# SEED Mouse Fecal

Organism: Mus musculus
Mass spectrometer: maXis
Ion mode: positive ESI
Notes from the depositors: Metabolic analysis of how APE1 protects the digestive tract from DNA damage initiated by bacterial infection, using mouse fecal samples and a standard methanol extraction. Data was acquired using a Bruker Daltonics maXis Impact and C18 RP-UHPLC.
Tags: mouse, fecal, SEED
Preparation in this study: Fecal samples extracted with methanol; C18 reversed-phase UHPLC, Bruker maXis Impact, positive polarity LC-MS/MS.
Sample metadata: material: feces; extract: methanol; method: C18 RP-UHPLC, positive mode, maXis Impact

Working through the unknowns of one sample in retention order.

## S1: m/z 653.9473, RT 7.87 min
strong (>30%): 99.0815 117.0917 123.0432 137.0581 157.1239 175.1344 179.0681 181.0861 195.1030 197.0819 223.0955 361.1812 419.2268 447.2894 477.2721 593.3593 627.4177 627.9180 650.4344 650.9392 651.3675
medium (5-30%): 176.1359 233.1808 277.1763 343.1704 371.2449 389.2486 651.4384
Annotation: By mass alone: 157.1239 C9H17O2+, 99.0815 C6H11O+.

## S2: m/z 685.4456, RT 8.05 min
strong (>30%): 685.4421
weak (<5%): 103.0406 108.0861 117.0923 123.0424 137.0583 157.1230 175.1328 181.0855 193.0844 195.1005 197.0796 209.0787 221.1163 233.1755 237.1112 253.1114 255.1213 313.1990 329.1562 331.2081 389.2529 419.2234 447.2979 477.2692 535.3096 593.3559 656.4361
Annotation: By mass alone: 117.0923 C6H13O2+, 103.0406 C4H7O3+.

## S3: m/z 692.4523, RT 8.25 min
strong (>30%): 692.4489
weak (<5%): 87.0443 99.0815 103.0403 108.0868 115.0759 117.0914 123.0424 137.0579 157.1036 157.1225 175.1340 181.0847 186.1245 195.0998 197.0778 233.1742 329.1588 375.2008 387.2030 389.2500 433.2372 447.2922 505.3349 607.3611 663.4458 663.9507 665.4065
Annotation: By mass alone: 103.0403 C4H7O3+, 99.0815 C6H11O+, 87.0443 C4H7O2+.

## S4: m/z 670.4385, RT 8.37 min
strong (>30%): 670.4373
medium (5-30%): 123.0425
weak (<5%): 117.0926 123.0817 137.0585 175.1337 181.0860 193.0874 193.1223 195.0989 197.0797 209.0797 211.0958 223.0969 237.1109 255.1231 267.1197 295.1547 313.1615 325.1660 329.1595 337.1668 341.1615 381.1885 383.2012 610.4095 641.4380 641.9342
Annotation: By mass alone: 123.0817 C8H11O+, 117.0926 C6H13O2+.

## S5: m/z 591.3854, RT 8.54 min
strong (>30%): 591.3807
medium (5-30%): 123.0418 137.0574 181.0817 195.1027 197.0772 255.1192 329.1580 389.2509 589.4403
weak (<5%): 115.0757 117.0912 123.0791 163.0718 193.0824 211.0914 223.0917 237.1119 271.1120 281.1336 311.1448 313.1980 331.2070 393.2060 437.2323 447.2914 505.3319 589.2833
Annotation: Unassigned.

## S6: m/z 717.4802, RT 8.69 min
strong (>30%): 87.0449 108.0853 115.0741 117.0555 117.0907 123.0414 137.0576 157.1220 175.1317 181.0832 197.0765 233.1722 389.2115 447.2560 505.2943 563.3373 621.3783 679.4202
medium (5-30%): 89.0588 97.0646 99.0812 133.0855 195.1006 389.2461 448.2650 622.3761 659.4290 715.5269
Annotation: By mass alone: 117.0555 C5H9O3+, 87.0449 C4H7O2+.

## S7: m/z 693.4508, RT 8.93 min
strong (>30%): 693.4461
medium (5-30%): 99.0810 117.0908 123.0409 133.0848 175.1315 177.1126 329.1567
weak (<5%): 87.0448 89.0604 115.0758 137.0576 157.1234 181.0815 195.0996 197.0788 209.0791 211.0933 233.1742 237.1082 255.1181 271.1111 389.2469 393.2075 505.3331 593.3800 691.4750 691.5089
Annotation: By mass alone: 89.0604 C4H9O2+, 87.0448 C4H7O2+. Commonly read as 89.0604 (polyethylene glycol unit), though other structures fit.

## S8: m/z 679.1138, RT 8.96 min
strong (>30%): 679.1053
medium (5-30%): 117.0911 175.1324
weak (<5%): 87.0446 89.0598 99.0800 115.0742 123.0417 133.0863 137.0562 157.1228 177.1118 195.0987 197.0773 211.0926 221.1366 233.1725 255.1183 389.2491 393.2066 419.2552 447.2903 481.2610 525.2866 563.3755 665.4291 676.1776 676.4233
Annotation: By mass alone: 89.0598 C4H9O2+, 87.0446 C4H7O2+. Commonly read as 89.0598 (polyethylene glycol unit), though other structures fit.
